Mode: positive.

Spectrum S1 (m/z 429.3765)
81.072 5 C6H9+
95.087 10 C7H11+
109.103 6 C8H13+
121.103 4 C9H13+
123.118 6 C9H15+
133.102 5 C10H13+
135.118 7 C10H15+
145.102 7 C11H13+
147.119 5 C11H15+
157.103 8 C12H13+
159.118 10 C12H15+
163.113 5 C11H15O+
173.134 4 C13H17+
175.113 14 C12H15O+
393.355 9 C29H45+ loss of 2 H2O
411.366 23 C29H47O+ loss of H2O
412.367 7
429.377 100 C29H49O2+ (precursor)
Interpretation: [M+H]+ of C29H48O2; a weak lead is CCC(CCC(C)C1CCC2C3C(=O)C=C4CC(O)CCC4(C)C3CCC12C)C(C)C or something close to it. Observed at 9.4 min.
Chance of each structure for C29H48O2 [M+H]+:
CCC(CCC(C)C1CCC2C3C(=O)C=C4CC(O)CCC4(C)C3CCC12C)C(C)C: 0.24
6alpha-hydroxystigmast-4-en-3-one, CCC(CCC(C)C1CCC2C3CC(O)C4=CC(=O)CCC4(C)C3CCC12C)C(C)C: 0.10
CCC(CCC(C)C1CCC2C3C(C=O)=C4CC(O)CCC4(C)C3CCC12C)C(C)C: 0.05
something else: 0.61

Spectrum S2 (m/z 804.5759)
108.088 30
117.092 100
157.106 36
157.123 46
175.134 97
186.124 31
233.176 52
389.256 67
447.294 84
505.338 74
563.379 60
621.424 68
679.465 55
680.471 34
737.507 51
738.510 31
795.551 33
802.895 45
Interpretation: Unknown. Observed at 9.9 min.

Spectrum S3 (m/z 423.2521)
134.985 9 C3H4O4P+
152.996 52 C3H6O5P+
162.981 29 C4H4O5P+
180.991 100 C4H6O6P+
199.003 16
242.285 6
421.210 8
421.408 4
Interpretation: C20H40O7P+; most likely C20H39O7P as [M+H]+. No structure assigned. This scan alone may not settle the call. Observed at 10.2 min.
Chance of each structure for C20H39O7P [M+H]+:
dibutyl 2-dibutoxyphosphorylbutanedioate, CCCCOC(=O)CC(C(=O)OCCCC)P(=O)(OCCCC)OCCCC: 0.30
(1,4-dioctoxy-1,4-dioxobutan-2-yl)phosphonic acid, CCCCCCCCOC(=O)CC(C(=O)OCCCCCCCC)P(=O)(O)O: 0.11
something else: 0.59

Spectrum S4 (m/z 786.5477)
117.092 5 C6H13O2+
157.107 2
157.120 2
175.133 4 C9H19O3+
184.075 25
186.126 4 C11H17NNa+
215.144 2
233.178 2
331.212 2
389.253 5
447.294 6
505.339 5
563.380 5
621.425 6
622.424 2
679.468 4
737.511 2
786.547 100 C44H78NNaO7P+ (precursor)
Interpretation: Tentative composition C44H78NNaO7P+. Another ion of the same compound would help confirm this. Observed at 9.6 min.

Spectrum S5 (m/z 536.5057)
250.254 11 C17H32N+
262.254 100 C18H32N+
263.258 22
264.267 5 C18H34N+
280.265 15 C18H34NO+
Interpretation: Tentatively the lipid Cer 34:2;O2 (C34H65NO3, [M+H]+). Observed at 10.3 min.

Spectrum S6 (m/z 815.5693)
117.092 6 C6H13O2+
157.105 2
157.123 2 C9H17O2+
175.134 5 C9H19O3+
186.127 4
215.148 2
233.176 3 C12H25O4+
389.253 5
447.295 6
505.337 4 C26H50O7P+
563.381 5 C31H57NaO5P+
564.387 2
621.421 4
622.426 2
679.466 4
737.511 3 C40H75NaO8P+ loss of C6H6
795.550 3
815.569 100 C46H81NaO8P+ (precursor)
Interpretation: Tentative composition C46H81NaO8P+. Another ion of the same compound would help confirm this. Observed at 9.8 min.

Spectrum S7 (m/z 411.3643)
95.086 16 C7H11+
107.087 12 C8H11+
109.100 15 C8H13+
121.101 16 C9H13+
161.099 32
163.113 18 C11H15O+
163.149 20 C12H19+
171.119 12 C13H15+
175.113 13 C12H15O+
177.167 15
186.190 17
200.205 12
275.278 12 C20H35+
276.280 11
409.268 13
411.364 100 C29H47O+ (precursor)
Interpretation: Tentative composition C29H47O+. Observed at 10.6 min.

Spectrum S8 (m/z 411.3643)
81.072 6 C6H9+
95.087 9 C7H11+
107.087 12 C8H11+
121.103 9 C9H13+
135.118 10 C10H15+
137.134 7 C10H17+
149.098 10 C10H13O+
161.097 11 C11H13O+
163.110 10
163.148 11 C12H19+
171.119 8 C13H15+
175.115 14
177.166 8 C13H21+
186.186 9
191.179 5 C14H23+
242.250 10
275.279 10
411.365 100 C29H47O+ (precursor)
Interpretation: C29H47O+; most likely C29H46O as [M+H]+. No structure assigned. Class: Steroids and steroid derivatives. This scan alone may not settle the call. Observed at 10.6 min.
Chance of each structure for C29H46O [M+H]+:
Stigmasta-4,6-dien-3-one, CCC(CCC(C)C1CCC2C3C=CC4=CC(=O)CCC4(C)C3CCC12C)C(C)C: 0.32
Stigmasta-3,5-dien-7-one, CCC(CCC(C)C1CCC2C3C(=O)C=C4C=CCCC4(C)C3CCC12C)C(C)C: 0.06
something else: 0.62

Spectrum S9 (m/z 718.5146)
115.077 16 C6H11O2+
117.092 26 C6H13O2+
157.107 15
175.134 21 C9H19O3+
184.076 100
233.176 17
380.248 16
389.254 22
409.273 19
438.291 30
447.298 28
467.314 29
505.338 19
525.351 15
538.525 20 C34H68NO3+
556.534 17
563.382 20 C33H56O5P+
679.463 17
Interpretation: Tentative composition C42H73NO6P+. Another ion of the same compound would help confirm this. Observed at 9.6 min.

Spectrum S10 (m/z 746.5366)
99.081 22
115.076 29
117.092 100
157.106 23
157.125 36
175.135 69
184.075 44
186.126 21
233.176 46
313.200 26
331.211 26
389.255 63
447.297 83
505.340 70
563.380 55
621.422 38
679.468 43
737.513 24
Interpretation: Tentative formulas, best first: C40H77NO9P+ 0.36. Observed at 9.4 min.

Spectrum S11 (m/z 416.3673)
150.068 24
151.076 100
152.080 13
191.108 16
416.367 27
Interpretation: Tentative formulas, best first: C26H46N3O+ 0.08. Observed at 10.4 min.

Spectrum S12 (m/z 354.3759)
88.077 4 C4H10NO+
102.091 6 C5H12NO+
116.108 3 C6H14NO+
354.375 100 C23H48NO+ (precursor)
Interpretation: [M+H]+ of C23H47NO; a weak lead is N-undecyldodecanamide, CCCCCCCCCCCNC(=O)CCCCCCCCCCC or something close to it. Class: Fatty Acyls. This scan alone may not settle the call. Observed at 10.1 min.

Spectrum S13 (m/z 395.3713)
81.072 25 C6H9+
95.087 28 C7H11+
105.071 33 C8H9+
107.087 18 C8H11+
109.102 24 C8H13+
119.087 16 C9H11+
131.087 22 C10H11+
133.103 57 C10H13+
145.103 100 C11H13+
146.108 14
147.118 60 C11H15+
157.103 23 C12H13+
159.118 91 C12H15+
161.134 24 C12H17+
173.134 29 C13H17+
199.151 16 C15H19+
213.165 16 C16H21+
395.371 74 C29H47+ (precursor)
Interpretation: Tentative composition C29H47+. Observed at 9.2 min.
Chance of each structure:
Ikshusterol, CCC(CCC(C)C1CCC2C3C(O)C=C4CC(O)CCC4(C)C3CCC12C)C(C)C as [M+H-2H2O]+: 0.19
Stigmast-4-ene-3,6-diol, CCC(CCC(C)C1CCC2C3CC(O)C4=CC(O)CCC4(C)C3CCC12C)C(C)C as [M+H-2H2O]+: 0.04
CCC(CCC(C)C1CCC2C3C=CC4=CC=CCC4(C)C3CCC12C)C(C)C as [M+H]+: 0.04
something else: 0.73

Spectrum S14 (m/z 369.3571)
81.072 19 C6H9+
93.072 17 C7H9+
95.087 28 C7H11+
105.072 21
107.087 16 C8H11+
109.103 41 C8H13+
119.087 19 C9H11+
121.103 14 C9H13+
123.119 19 C9H15+
133.104 34 C10H13+
135.119 43
147.119 100 C11H15+
149.134 20 C11H17+
161.135 73
175.152 23
187.151 11 C14H19+
215.184 11
369.356 37 C27H45+ (precursor)
Interpretation: C27H45+; most likely C27H48O2 as [M+H-2H2O]+. No structure assigned. Class: Steroids and steroid derivatives. This scan alone may not settle the call. Observed at 10.5 min.
Chance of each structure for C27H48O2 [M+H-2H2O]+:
5-beta-cholestan-3-beta,6-beta-diol, CC(C)CCCC(C)C1CCC2C3CC(O)C4CC(O)CCC4(C)C3CCC12C: 0.10
CC(C)CCCC(C)C1CCC2C3CCC4CC(O)CC(O)C4(C)C3CCC12C: 0.05
5beta-cholestane-3alpha,7alpha-diol, CC(C)CCCC(C)C1CCC2C3C(O)CC4CC(O)CCC4(C)C3CCC12C: 0.04
5alpha-Hydroxycholesterol, CC(C)CCCC(C)C1CCC2C3CCC4(O)CC(O)CCC4(C)C3CCC12C: 0.04
something else: 0.77

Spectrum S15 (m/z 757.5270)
117.093 4 C6H13O2+
157.105 2
175.134 4 C9H19O3+
184.074 10
186.125 2 C11H17NNa+
233.178 2
313.205 2
331.212 1
389.253 5
447.296 6
448.304 1
505.339 5
563.379 4
621.423 3
622.429 2
679.465 3
737.513 2
757.528 100 C42H75N2NaO6P+ (precursor)
Interpretation: Tentative composition C42H75N2NaO6P+. Another ion of the same compound would help confirm this. Observed at 9.4 min.

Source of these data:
Species: Homo sapiens
Acquired on: maXis
Preparation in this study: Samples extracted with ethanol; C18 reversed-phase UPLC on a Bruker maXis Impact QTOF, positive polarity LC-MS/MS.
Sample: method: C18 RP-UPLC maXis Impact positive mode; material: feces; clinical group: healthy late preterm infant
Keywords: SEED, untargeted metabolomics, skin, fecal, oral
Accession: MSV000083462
